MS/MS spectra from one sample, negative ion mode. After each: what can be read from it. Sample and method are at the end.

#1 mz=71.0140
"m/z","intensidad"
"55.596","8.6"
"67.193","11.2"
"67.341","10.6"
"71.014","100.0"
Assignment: Composition C3H3O2-; not identified further. This scan alone may not settle the call. The spectrum may be mixed. Retention time: 3.2 min. Energy setting: 40.

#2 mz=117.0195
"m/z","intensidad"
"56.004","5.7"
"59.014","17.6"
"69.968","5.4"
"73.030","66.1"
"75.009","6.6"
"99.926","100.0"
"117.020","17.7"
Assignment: Composition C4H5O4-; not identified further. The spectrum may be mixed. Retention time: 3.2 min. Energy setting: 40.

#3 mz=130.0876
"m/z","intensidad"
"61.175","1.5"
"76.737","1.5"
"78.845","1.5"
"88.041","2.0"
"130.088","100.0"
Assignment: Composition C6H12NO2-; not identified further. This scan alone may not settle the call. Retention time: 3.3 min. Energy setting: 40.

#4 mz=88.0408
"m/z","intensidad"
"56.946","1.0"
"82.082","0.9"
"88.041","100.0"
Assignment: Tentative composition C3H6NO2-. This scan alone may not settle the call. Retention time: 3.7 min. Energy setting: 40.

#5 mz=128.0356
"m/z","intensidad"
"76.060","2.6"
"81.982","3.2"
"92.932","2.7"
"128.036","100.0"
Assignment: Tentative composition C5H6NO3-. The spectrum may be mixed. Retention time: 3.7 min. Energy setting: 40.

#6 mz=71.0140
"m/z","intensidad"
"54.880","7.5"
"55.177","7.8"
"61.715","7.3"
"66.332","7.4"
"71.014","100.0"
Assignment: Composition C3H3O2-; not identified further. This scan alone may not settle the call. Retention time: 3.6 min. Energy setting: 40.

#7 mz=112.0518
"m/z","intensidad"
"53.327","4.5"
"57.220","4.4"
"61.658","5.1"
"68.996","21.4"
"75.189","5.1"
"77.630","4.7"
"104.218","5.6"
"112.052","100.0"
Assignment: Composition C4H6N3O-; not identified further. This scan alone may not settle the call. Retention time: 3.2 min. Energy setting: 40.

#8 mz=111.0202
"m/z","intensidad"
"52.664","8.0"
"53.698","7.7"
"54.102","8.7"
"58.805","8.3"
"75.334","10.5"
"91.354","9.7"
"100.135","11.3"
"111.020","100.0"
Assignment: Tentative composition C4H3N2O2-. This scan alone may not settle the call. Retention time: 3.2 min. Energy setting: 40.

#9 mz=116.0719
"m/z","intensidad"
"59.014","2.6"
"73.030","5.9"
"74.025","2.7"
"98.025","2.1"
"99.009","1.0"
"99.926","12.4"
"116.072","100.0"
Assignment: Composition C5H10NO2-; not identified further. Retention time: 3.5 min. Energy setting: 40.

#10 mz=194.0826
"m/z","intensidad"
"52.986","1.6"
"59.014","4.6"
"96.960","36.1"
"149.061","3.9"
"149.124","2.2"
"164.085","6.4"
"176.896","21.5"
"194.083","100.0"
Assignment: Precursor loses CH3NO to 149.061. Fragments with one fitting formula: 59.014 C2H3O2-. No formula scored well. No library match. Retention time: 3.1 min. Energy setting: 40.

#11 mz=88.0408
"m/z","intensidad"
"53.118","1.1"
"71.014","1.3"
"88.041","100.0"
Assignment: C3H6NO2-; most likely C3H7NO2 as [M-H]-. No structure assigned. This scan alone may not settle the call. Confidence 0.71. Retention time: 3.3 min. Energy setting: 40.
Fragment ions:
- 71.014 = C3H3O2- (loss of NH3)
- 88.041 = precursor
Candidates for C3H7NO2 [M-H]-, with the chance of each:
- beta-Alanine, NCCC(=O)O, p=0.22
- something else, p=0.78

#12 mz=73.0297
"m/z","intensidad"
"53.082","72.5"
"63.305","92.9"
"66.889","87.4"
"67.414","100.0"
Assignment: Tentative composition C3H5O2-. May be an in-source fragment. Much of the strong signal is not assigned to this ion. Retention time: 3.2 min. Energy setting: 40.

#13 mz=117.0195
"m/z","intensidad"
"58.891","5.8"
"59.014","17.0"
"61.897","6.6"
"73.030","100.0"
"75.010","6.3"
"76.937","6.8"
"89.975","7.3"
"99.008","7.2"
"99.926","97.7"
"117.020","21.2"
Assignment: Composition C4H5O4-; not identified further. This scan alone may not settle the call. Confidence 0.98. The spectrum may be mixed. Retention time: 3.5 min. Energy setting: 40.
Fragment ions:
- 59.014 = C2H3O2- (loss of C2H2O2)
- 73.030 = C3H5O2- (loss of CO2)
- 75.010 = C2H3O3- (loss of C2H2O)
- 99.008 = C4H3O3- (loss of H2O)
- 117.020 = precursor

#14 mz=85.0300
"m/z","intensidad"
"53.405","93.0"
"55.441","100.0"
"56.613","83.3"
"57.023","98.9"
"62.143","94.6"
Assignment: Composition C4H5O2-; not identified further. Another ion of the same compound would help confirm this. Much of the strong signal is not assigned to this ion. Retention time: 3.1 min. Energy setting: 40.

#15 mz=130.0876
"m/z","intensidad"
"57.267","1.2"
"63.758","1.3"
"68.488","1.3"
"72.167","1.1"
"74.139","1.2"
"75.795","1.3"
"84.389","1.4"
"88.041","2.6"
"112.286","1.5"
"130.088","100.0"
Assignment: Composition C6H12NO2-; not identified further. This scan alone may not settle the call. Retention time: 3.5 min. Energy setting: 40.

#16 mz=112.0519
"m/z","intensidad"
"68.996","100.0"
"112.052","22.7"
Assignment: Composition C4H6N3O-; not identified further. This scan alone may not settle the call. Much of the strong signal is not assigned to this ion. Retention time: 3.4 min. Energy setting: 40.

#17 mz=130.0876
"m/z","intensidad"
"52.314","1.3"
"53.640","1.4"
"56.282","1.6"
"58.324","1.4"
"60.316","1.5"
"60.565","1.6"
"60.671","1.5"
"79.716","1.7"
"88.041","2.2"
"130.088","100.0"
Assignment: Composition C6H12NO2-; not identified further. This scan alone may not settle the call. Retention time: 3.7 min. Energy setting: 40.

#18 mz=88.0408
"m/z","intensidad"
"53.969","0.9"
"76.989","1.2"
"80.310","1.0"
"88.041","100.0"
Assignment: Tentative composition C3H6NO2-. This scan alone may not settle the call. Retention time: 3.1 min. Energy setting: 40.

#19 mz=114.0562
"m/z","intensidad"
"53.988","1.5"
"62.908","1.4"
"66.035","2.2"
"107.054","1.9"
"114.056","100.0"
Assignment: C5H8NO2-; most likely C5H9NO2 as [M-H]-. No structure assigned. Retention time: 3.1 min. Energy setting: 40.

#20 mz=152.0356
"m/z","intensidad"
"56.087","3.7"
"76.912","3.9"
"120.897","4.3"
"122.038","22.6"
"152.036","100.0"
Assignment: C7H6NO3-; most likely C7H7NO3 as [M-H]-. No structure assigned. Retention time: 3.2 min. Energy setting: 40.

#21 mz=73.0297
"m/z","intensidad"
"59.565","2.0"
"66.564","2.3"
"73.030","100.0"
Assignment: Tentative composition C3H5O2-. This scan alone may not settle the call. Retention time: 3.5 min. Energy setting: 40.

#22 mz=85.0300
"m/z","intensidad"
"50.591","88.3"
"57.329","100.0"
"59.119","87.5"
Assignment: Composition C4H5O2-; not identified further. Another ion of the same compound would help confirm this. Much of the strong signal is not assigned to this ion. Retention time: 3.6 min. Energy setting: 40.

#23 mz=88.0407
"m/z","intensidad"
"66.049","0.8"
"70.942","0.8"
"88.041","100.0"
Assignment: Tentative composition C3H6NO2-. This scan alone may not settle the call. Retention time: 3.5 min. Energy setting: 40.

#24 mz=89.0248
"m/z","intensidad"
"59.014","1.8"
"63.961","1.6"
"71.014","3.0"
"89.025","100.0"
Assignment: C3H5O3-; most likely C3H6O3 as [M-H]-. No structure assigned. Confidence 0.88. Retention time: 3.3 min. Energy setting: 40.
Fragment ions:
- 59.014 = C2H3O2- (loss of CH2O)
- 71.014 = C3H3O2- (loss of H2O)
- 89.025 = precursor
Candidates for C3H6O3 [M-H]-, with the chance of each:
- 2-(hydroxymethyl)oxiran-2-ol, OCC1(O)CO1, p=0.30
- Glyceraldehyde, O=CC(O)CO, p=0.14
- prop-1-ene-1,1,3-triol, OCC=C(O)O (in silico), p=0.03
- something else, p=0.53

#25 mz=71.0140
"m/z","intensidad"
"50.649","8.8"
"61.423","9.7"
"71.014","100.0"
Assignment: Composition C3H3O2-; not identified further. This scan alone may not settle the call. Retention time: 3.4 min. Energy setting: 40.

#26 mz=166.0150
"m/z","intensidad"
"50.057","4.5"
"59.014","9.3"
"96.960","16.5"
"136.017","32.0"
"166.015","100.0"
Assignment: C7H4NO4-; most likely C7H5NO4 as [M-H]-. No structure assigned. Retention time: 3.6 min. Energy setting: 40.

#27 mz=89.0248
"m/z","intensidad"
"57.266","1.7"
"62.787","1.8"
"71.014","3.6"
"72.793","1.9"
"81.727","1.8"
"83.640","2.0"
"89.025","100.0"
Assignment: Composition C3H5O3-; not identified further. This scan alone may not settle the call. Retention time: 3.1 min. Energy setting: 40.

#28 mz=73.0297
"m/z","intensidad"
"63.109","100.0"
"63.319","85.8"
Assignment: Tentative composition C3H5O2-. This scan alone may not settle the call. Much of the strong signal is not assigned to this ion. Retention time: 3.6 min. Energy setting: 40.

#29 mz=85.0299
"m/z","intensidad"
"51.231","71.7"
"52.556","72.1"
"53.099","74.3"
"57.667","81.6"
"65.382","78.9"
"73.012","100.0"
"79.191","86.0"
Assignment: Composition C4H5O2-; not identified further. Another ion of the same compound would help confirm this. Much of the strong signal is not assigned to this ion. Retention time: 3.5 min. Energy setting: 40.

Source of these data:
Species: Mus musculus
Acquired on: Thermo Q Exactive Plus Orbitrap
Preparation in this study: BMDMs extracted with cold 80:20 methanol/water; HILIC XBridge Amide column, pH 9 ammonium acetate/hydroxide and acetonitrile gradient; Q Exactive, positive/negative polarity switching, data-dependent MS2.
Genotype: wild type
Treatment: untreated
Material: bone marrow-derived macrophages
Sample: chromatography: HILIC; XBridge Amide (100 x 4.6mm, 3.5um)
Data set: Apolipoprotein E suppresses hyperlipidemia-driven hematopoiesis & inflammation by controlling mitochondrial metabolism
